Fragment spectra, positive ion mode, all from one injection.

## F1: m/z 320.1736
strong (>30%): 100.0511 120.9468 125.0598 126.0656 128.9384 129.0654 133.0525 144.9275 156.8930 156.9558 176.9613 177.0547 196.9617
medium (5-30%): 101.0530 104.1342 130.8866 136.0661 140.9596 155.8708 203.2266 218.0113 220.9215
By mass alone: 125.0598 C7H9O2+, 100.0511 C3H6N3O+. Retention 31.9 min.

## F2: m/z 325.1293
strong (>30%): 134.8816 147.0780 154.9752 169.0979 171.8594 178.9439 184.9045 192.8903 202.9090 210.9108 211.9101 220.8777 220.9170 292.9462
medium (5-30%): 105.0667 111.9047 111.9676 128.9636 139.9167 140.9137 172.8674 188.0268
By mass alone: 169.0979 C8H13N2O2+, 105.0667 C3H9N2O2+. Retention 31.8 min.

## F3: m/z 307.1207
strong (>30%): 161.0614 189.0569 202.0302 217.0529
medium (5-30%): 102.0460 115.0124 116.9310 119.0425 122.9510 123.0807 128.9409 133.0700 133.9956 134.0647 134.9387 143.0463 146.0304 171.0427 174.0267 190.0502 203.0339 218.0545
Losses from the precursor: C6H10O4 to 161.0614. By mass alone: 123.0807 C8H11O+. Retention 31.3 min.

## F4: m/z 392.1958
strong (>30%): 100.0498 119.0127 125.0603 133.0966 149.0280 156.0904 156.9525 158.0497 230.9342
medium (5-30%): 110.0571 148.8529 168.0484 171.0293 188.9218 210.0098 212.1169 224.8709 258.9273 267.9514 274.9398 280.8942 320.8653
By mass alone: 171.0293 C7H7O5+, 125.0603 C7H9O2+. Retention 31.0 min.

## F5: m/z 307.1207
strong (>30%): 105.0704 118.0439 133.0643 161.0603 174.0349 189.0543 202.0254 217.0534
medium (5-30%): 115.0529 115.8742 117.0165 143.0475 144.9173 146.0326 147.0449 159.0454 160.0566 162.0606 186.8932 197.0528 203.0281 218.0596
By mass alone: 105.0704 C8H9+. Tentative formulas, best first: C17H15N4O2+ (51% of fragment height). Retention 31.6 min.

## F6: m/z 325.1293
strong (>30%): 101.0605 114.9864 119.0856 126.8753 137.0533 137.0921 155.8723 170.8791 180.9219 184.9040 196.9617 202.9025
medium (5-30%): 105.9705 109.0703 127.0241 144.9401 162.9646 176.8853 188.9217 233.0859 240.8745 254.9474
By mass alone: 119.0856 C9H11+, 101.0605 C5H9O2+. Retention 31.5 min.

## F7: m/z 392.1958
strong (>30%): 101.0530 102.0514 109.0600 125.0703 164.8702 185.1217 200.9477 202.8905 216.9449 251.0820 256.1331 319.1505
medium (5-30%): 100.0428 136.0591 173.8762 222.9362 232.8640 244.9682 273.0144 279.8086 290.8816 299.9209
Unassigned. Retention 31.4 min.

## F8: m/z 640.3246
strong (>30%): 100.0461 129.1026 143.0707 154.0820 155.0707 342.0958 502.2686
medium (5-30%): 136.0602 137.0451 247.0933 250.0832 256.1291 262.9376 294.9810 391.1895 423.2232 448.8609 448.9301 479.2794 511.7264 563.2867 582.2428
By mass alone: 155.0707 C8H11O3+, 143.0707 C7H11O3+, 129.1026 C6H13N2O+. Retention 31.8 min.

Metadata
Listed for the study as a whole: Human, Rat, Mouse, Monkey
MS platform: 6530 QTOF/MS
Time: 4 h
Material: liver microsomes
Title: sildenafil citrate in vitro metabolism data at human, rat, mouse, monkey, dog microsome
Keywords: sildenafil, liver microsome, metabolite, metabolism
